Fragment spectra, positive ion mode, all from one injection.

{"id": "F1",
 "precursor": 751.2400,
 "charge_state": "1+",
 "ions": [[100.9257,0.04],[116.0080,0.04],[137.0600,0.05,"C8H9O2+"],[151.0391,0.54,"C8H7O3+"],[155.9392,0.05],[162.0289,0.08],[181.0495,0.20,"C9H9O4+"],[223.0590,0.06],[302.3503,0.04],[322.2517,0.05],[359.1097,1.00,"C17H20NaO7+"],[360.1131,0.05]]}
ID: Ion C33H44NaO18+, likely [M+Na]+ of C33H44O18; structure open. This ion alone may not settle the call. tR 2.1 min.

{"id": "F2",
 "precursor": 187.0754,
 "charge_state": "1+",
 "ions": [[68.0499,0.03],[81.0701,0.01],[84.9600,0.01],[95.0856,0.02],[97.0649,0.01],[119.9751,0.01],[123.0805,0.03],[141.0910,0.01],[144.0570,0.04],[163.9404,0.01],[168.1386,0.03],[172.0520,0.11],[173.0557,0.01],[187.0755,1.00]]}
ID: Ion formula C12H11O2+; adduct and structure open. tR 2.2 min.

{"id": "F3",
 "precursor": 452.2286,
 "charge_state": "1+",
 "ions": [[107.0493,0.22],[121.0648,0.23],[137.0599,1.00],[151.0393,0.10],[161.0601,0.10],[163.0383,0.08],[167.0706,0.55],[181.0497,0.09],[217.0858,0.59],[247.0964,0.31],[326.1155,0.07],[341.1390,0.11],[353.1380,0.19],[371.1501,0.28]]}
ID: Candidate ion formulas, none certain: C23H34NO8+, score 0.51. If right, neutral C23H30O8, [M+NH4]+. If C23H34NO8+: assigned ions: 371.1501 C21H23O6+, 353.1380 C21H21O5+, 341.1390 C20H21O5+, 247.0964 C14H15O4+, 217.0858 C13H13O3+, 181.0497 C9H9O4+, 167.0706 C9H11O3+, 163.0383 C9H7O3+, 161.0601 C10H9O2+, 151.0393 C8H7O3+, 137.0599 C8H9O2+, 121.0648 C8H9O+, 107.0493 C7H7O+. tR 2.3 min.

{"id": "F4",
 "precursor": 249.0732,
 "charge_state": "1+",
 "ions": [[95.0855,0.05,"C7H11+ loss of C4H3NaO5"],[105.0701,0.04,"C8H9+ loss of C3H5NaO5"],[133.0650,0.04,"C9H9O+ loss of C2H5NaO4"],[161.0123,0.06],[161.0601,0.07,"C10H9O2+ loss of CH5NaO3"],[161.0963,0.08],[172.1335,0.09],[176.0446,0.43,"C8H9NaO3+•"],[187.0758,0.03],[195.0498,0.04],[218.0555,0.14,"C10H11NaO4+•"],[219.0618,0.04],[231.0525,0.03],[249.0735,1.00,"C11H14NaO5+ (precursor)"]]}
ID: Best ion formula, uncertain: C11H14NaO5+. tR 2.3 min.
Structure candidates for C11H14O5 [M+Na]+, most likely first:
0.08 3,4-bis(methoxymethoxy)benzaldehyde, COCOc1ccc(C=O)cc1OCOC
0.03 ethyl 2-hydroxy-2-(4-hydroxy-3-methoxyphenyl)acetate, CCOC(=O)C(O)c1ccc(O)c(OC)c1
0.89 not listed

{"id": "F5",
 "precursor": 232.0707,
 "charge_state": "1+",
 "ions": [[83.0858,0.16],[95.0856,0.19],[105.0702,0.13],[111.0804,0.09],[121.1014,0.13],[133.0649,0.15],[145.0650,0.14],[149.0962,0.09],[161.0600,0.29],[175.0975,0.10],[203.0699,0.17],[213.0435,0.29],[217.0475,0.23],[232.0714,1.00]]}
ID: By mass alone: 105.0702 C8H9+. tR 2.3 min.

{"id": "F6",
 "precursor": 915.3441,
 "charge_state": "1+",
 "ions": [[175.0368,0.28,"C8H8NaO3+"],[539.1891,1.00,"C27H32NaO10+"],[540.1902,0.27]]}
ID: Best ion formula, uncertain: C40H60NaO22+. This ion alone may not settle the call. tR 2.2 min.

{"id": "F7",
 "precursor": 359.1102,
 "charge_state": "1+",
 "ions": [[131.0494,0.05,"C9H7O+"],[137.0599,0.33,"C8H9O2+"],[162.0290,0.18,"C7H7NaO3+•"],[175.0756,0.15,"C11H11O2+ loss of C6H9NaO5"],[187.0756,0.27,"C12H11O2+ loss of C5H9NaO5"],[189.0911,0.06,"C12H13O2+ loss of C5H7NaO5"],[217.0860,0.07,"C13H13O3+ loss of C4H7NaO4"],[263.1059,0.04,"C16H16NaO2+ loss of CH4O5"],[279.1010,0.03,"C16H16NaO3+ loss of CH4O4"],[291.1018,0.07],[311.1269,0.07],[323.1280,0.07],[341.1400,0.04],[359.1107,1.00,"C17H20NaO7+ (precursor)"]]}
ID: Ion C17H20NaO7+, likely [M+Na]+ of C17H20O7; structure open. This scan alone may not settle the call. tR 2.0 min.

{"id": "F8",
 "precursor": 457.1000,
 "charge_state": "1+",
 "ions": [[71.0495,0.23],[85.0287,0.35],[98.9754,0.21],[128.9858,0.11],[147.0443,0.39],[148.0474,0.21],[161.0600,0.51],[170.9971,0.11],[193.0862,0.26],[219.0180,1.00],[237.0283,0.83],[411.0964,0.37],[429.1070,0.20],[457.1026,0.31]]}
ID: Likely calcium adduct ion: CaC18H25O11+. tR 1.8 min.

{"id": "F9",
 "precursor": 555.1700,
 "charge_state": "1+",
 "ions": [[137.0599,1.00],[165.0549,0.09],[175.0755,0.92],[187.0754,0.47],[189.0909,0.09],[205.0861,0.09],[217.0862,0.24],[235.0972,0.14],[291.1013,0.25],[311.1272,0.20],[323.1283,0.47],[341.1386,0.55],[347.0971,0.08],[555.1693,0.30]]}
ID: Candidate ion formulas, none certain: C25H31O14+, score 0.61; C23H32NaO14+, score 0.14. If C25H31O14+: main product ions: 347.0971 C14H19O10+, 341.1386 C20H21O5+, 323.1283 C20H19O4+, 311.1272 C19H19O4+, 291.1013 C19H15O3+, 235.0972 C13H15O4+, 217.0862 C13H13O3+, 205.0861 C12H13O3+, 189.0909 C12H13O2+, 187.0754 C12H11O2+, 175.0755 C11H11O2+, 165.0549 C9H9O3+, 137.0599 C8H9O2+. tR 1.9 min.

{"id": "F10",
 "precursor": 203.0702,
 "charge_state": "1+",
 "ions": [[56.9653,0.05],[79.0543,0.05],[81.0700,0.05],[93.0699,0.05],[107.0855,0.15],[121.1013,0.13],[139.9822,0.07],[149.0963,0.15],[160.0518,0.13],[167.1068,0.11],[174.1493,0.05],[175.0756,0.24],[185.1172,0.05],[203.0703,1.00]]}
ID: Ion formula C12H11O3+; adduct and structure open. tR 2.1 min.

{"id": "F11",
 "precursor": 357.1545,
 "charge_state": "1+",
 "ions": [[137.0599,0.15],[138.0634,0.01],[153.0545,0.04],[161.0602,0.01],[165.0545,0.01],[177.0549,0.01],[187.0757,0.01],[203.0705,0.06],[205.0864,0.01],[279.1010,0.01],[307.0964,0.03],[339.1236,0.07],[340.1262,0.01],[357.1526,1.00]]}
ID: Candidate ion formulas, none certain: C18H21N4O4+, score 0.43. tR 1.9 min.

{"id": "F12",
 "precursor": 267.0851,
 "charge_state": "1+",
 "ions": [[69.0338,0.08,"C4H5O+ loss of C9H10O5"],[76.0760,0.08],[81.0336,0.05,"C5H5O+ loss of C8H10O5"],[85.0288,0.05,"C4H5O2+ loss of C9H10O4"],[97.0281,0.05,"C5H5O2+ loss of C8H10O4"],[98.9843,0.07],[105.0337,1.00,"C7H5O+ loss of C6H10O5"],[106.0374,0.06],[123.0438,0.05,"C7H7O2+ loss of C6H8O4"],[204.0548,0.06],[217.0752,0.05],[243.0536,0.05],[249.1601,0.05],[267.0839,0.33,"C13H15O6+ (precursor)"]]}
ID: Best ion formula, uncertain: C13H15O6+. This scan alone may not settle the call. tR 1.8 min.
Structure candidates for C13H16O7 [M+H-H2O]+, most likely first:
0.19 vacciniin, O=C(OCC1OC(O)C(O)C(O)C1O)c1ccccc1
0.81 not listed

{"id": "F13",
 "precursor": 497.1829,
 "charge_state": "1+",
 "ions": [[121.0649,0.14,"C8H9O+"],[137.0598,0.99,"C8H9O2+"],[149.0599,0.38,"C9H9O2+"],[151.0393,0.29,"C8H7O3+"],[161.0597,0.21,"C10H9O2+"],[165.0556,0.11,"C9H9O3+"],[167.0703,0.13,"C9H11O3+"],[177.0548,1.00,"C10H9O3+"],[271.0963,0.28,"C16H15O4+"],[297.1107,0.14,"C18H17O4+"],[299.0911,0.29,"C17H15O5+ loss of C10H14O4"],[311.0918,0.12,"C18H15O5+ loss of C9H14O4"],[329.1010,0.25,"C18H17O6+ loss of C9H12O3"],[451.1745,0.18,"C26H27O7+ loss of CH2O2"]]}
ID: Ion C27H29O9+, likely [M+H]+ of C27H28O9; structure open. tR 2.6 min.

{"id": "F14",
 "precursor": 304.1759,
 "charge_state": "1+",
 "ions": [[84.0445,0.13,"C4H6NO+"],[107.0494,0.14,"C7H7O+ loss of C7H19NO5"],[109.1013,0.16,"C8H13+ loss of C6H13NO6"],[111.1170,0.21,"C8H15+ loss of C6H11NO6"],[114.0550,0.20,"C5H8NO2+ loss of C9H18O4"],[132.0657,0.22,"C5H10NO3+ loss of C9H16O3"],[137.0599,0.54,"C8H9O2+ loss of C6H17NO4"],[154.1232,0.25,"C9H16NO+ loss of C5H10O5"],[167.0702,0.27,"C9H11O3+ loss of C5H15NO3"],[172.1334,1.00,"C9H18NO2+ loss of C5H8O4"],[217.0754,0.13],[232.0706,0.60],[286.1637,0.14,"C14H24NO5+ loss of H2O"],[304.1765,0.37,"C14H26NO6+ (precursor)"]]}
ID: Best ion formula, uncertain: C14H26NO6+. tR 2.3 min.

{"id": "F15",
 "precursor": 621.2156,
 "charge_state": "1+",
 "ions": [[185.0425,0.06,"C6H10NaO5+"],[231.0629,0.04,"C11H12NaO4+"],[251.0892,0.23,"C11H16NaO5+"],[393.1161,1.00],[394.1191,0.19]]}
ID: Best ion formula, uncertain: C28H38NaO14+. tR 2.0 min.

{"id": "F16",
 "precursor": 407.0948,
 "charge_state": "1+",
 "ions": [[137.0595,0.02,"C8H9O2+"],[151.0747,0.02,"C9H11O2+"],[153.0908,0.01,"C9H13O2+"],[175.1488,0.01],[177.0547,0.04,"C10H9O3+"],[179.0704,0.06,"C10H11O3+"],[185.0420,0.01,"C6H10NaO5+"],[193.0872,0.01,"C11H13O3+"],[195.0655,0.13,"C10H11O4+"],[196.0681,0.02],[211.0963,0.02,"C11H15O4+ loss of C6H5NaO6"],[229.1072,0.02,"C11H17O5+ loss of C6H3NaO5"],[245.0427,0.14,"C11H10NaO5+ loss of C6H10O5"],[407.0952,1.00,"C17H20NaO10+ (precursor)"]]}
ID: Best ion formula, uncertain: C17H20NaO10+. tR 2.0 min.

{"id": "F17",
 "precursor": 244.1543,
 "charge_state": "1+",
 "ions": [[81.0338,0.10,"C5H5O+ loss of C7H17NO3"],[95.0492,0.26,"C6H7O+ loss of C6H15NO3"],[109.0285,0.18,"C6H5O2+ loss of C6H17NO2"],[123.0441,0.45,"C7H7O2+ loss of C5H15NO2"],[127.0391,0.15,"C6H7O3+ loss of C6H15NO"],[141.0547,1.00,"C7H9O3+ loss of C5H13NO"],[153.0549,0.11],[155.0704,0.63,"C8H11O3+ loss of C4H11NO"],[171.0654,0.63,"C8H11O4+ loss of C4H11N"],[185.0810,0.47,"C9H13O4+ loss of C3H9N"],[195.0654,0.35],[213.0759,0.89],[227.0918,0.73],[244.1541,0.28,"C12H22NO4+ (precursor)"]]}
ID: Ion C12H22NO4+, likely [M+NH4]+ of C12H18O4; structure open. tR 2.4 min.

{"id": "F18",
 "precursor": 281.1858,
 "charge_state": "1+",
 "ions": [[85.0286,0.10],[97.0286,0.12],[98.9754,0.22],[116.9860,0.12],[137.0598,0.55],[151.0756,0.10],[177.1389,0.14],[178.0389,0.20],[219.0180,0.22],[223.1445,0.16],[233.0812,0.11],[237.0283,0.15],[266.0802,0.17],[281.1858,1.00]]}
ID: Ion C15H25N2O3+, likely [M+H]+ of C15H24N2O3; structure open. tR 2.5 min.

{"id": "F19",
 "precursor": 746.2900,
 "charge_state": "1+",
 "ions": [[131.0491,1.00,"C9H7O+"],[132.0524,0.07],[137.0600,0.07,"C8H9O2+"],[163.0757,0.90,"C10H11O2+"],[165.0549,0.07,"C9H9O3+"],[205.0474,0.52],[221.0810,0.07,"C12H13O4+"],[233.0806,0.27,"C13H13O4+"],[249.1132,0.07,"C14H17O4+"],[266.0771,0.08],[353.1230,0.07,"C17H21O8+"],[373.1252,0.28],[461.1442,0.33,"C23H25O10+"],[462.1471,0.19,"C15H28NO15+"]]}
ID: Ion C33H48NO18+, likely [M+NH4]+ of C33H44O18; structure open. Likely class: Lignan glycosides. This scan alone may not settle the call. tR 2.1 min.

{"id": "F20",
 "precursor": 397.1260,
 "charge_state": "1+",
 "ions": [[137.0602,0.16,"C8H9O2+"],[161.0600,0.05,"C10H9O2+"],[167.0703,0.04,"C9H11O3+"],[187.0760,0.05,"C12H11O2+"],[221.2004,0.04],[237.1566,0.04],[261.0316,0.03],[397.1274,1.00,"C20H22NaO7+ (precursor)"]]}
ID: [M+Na]+ of C20H22O7; best candidate, uncertain: Nortrachelogenin, COc1cc(CC2COC(=O)C2(O)Cc2ccc(O)c(OC)c2)ccc1O. tR 2.1 min.
Structure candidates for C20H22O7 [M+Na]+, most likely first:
0.52 Nortrachelogenin, COc1cc(CC2COC(=O)C2(O)Cc2ccc(O)c(OC)c2)ccc1O
0.06 COc1ccc(CC2COc3c(OC)c(O)c(C)c(OC)c3C2=O)c(O)c1
0.42 not listed

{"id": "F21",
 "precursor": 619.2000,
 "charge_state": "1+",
 "ions": [[71.0491,0.09,"C4H7O+"],[137.0599,0.41,"C8H9O2+"],[151.0762,0.08,"C9H11O2+"],[161.0605,0.08,"C10H9O2+"],[177.0546,0.08,"C10H9O3+"],[205.0474,0.56,"C9H10NaO4+"],[230.0556,0.11,"C11H11NaO4+•"],[233.0799,0.09],[249.0733,0.10,"C11H14NaO5+"],[381.1175,0.08],[395.1321,0.31],[437.1414,0.10,"C19H26NaO10+ loss of C9H10O4"],[457.1483,0.35,"C22H26NaO9+ loss of C6H10O5"],[619.2012,1.00,"C28H36NaO14+ (precursor)"]]}
ID: Best ion formula, uncertain: C28H36NaO14+. tR 2.5 min.

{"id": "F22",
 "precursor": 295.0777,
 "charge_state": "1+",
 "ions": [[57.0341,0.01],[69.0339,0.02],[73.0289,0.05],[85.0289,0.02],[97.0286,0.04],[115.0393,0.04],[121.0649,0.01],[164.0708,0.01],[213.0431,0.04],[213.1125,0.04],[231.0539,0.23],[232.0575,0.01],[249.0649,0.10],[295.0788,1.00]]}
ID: By mass alone: 115.0393 C5H7O3+, 85.0289 C4H5O2+, 73.0289 C3H5O2+, 69.0339 C4H5O+, 57.0341 C3H5O+. tR 2.3 min.

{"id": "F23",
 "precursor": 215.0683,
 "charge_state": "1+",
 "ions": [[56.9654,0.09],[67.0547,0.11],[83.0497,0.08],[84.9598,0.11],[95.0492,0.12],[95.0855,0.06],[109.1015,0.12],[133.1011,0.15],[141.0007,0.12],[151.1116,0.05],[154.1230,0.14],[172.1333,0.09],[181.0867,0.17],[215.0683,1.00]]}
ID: Best ion formula, uncertain: C11H12NaO3+. tR 1.9 min.

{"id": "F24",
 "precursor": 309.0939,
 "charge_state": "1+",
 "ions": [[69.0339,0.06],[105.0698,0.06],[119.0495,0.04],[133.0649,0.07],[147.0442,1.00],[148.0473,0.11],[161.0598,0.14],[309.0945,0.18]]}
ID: By mass alone: 105.0698 C8H9+, 69.0339 C4H5O+. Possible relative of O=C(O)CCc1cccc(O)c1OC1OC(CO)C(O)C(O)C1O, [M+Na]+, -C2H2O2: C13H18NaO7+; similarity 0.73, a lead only. tR 1.7 min.

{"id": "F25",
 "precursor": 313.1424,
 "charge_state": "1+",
 "ions": [[91.0543,0.15,"C7H7+"],[109.0647,0.13,"C7H9O+"],[131.0495,0.16,"C9H7O+ loss of C10H14O3"],[137.0599,0.88,"C8H9O2+ loss of C11H12O2"],[138.0630,0.23],[151.0392,0.31,"C8H7O3+ loss of C11H14O"],[151.0756,1.00,"C9H11O2+ loss of C10H10O2"],[153.0909,0.28,"C9H13O2+ loss of C10H8O2"],[157.0648,0.16,"C11H9O+ loss of C8H12O3"],[161.0599,0.19,"C10H9O2+ loss of C9H12O2"],[189.0912,0.73,"C12H13O2+ loss of C7H8O2"],[245.0467,0.17],[280.1040,0.14],[313.1410,0.20,"C19H21O4+ (precursor)"]]}
ID: Best ion formula, uncertain: C19H21O4+. tR 2.5 min.

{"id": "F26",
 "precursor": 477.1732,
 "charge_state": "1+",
 "ions": [[205.0474,1.00,"C9H10NaO4+"],[206.0507,0.11],[445.1482,0.09,"C21H26NaO9+ loss of CH4O"],[446.1509,0.05],[477.1737,0.33,"C22H30NaO10+ (precursor)"]]}
ID: Ion C22H30NaO10+, likely [M+Na]+ of C22H30O10; structure open. tR 2.0 min.
Structure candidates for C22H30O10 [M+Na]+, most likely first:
0.07 COc1cc(O)cc(C(OC)C(CO)Oc2c(OC)cc(C(O)C(O)CO)cc2OC)c1
0.03 COc1cc(C(O)C(CO)Oc2c(OC)cc(CC(O)CO)cc2OC)cc(OC)c1O
0.90 not listed

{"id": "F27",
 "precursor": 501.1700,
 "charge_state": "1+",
 "ions": [[85.0288,0.02,"C4H5O2+"],[131.0491,0.06,"C9H7O+"],[137.0595,0.02,"C8H9O2+"],[151.0391,0.06,"C8H7O3+"],[163.0396,0.02,"C9H7O3+"],[165.0551,0.07,"C9H9O3+"],[205.0468,0.23,"C9H10NaO4+"],[271.0953,0.02],[289.0675,0.02,"C13H14NaO6+"],[304.0913,0.42,"C14H17NaO6+•"],[305.0943,0.07],[338.0938,0.06],[501.1732,1.00,"C24H30NaO10+ (precursor)"]]}
ID: Ion C24H30NaO10+, likely [M+Na]+ of C24H30O10; structure open. tR 2.5 min.

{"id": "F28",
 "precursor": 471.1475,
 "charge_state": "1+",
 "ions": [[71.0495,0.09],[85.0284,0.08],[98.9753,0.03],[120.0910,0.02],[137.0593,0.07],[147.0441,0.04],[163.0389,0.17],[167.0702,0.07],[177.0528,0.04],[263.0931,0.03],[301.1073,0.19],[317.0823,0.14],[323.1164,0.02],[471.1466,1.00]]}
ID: Losses from the precursor: C12H20O10 to 147.0441. By mass alone: 85.0284 C4H5O2+, 71.0495 C4H7O+. tR 2.0 min.

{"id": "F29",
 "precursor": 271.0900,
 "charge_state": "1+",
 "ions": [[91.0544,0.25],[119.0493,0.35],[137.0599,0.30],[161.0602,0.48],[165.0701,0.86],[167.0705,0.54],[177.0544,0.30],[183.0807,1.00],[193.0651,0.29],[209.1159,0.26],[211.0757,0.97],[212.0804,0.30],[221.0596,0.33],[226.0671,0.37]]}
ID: By mass alone: 91.0544 C7H7+. tR 2.2 min.

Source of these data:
Acquired on: Q Exactive
Run details: material: bedding; run type: medium control
Data set: ONR RatStudy
Keywords: Sleep Deprivation
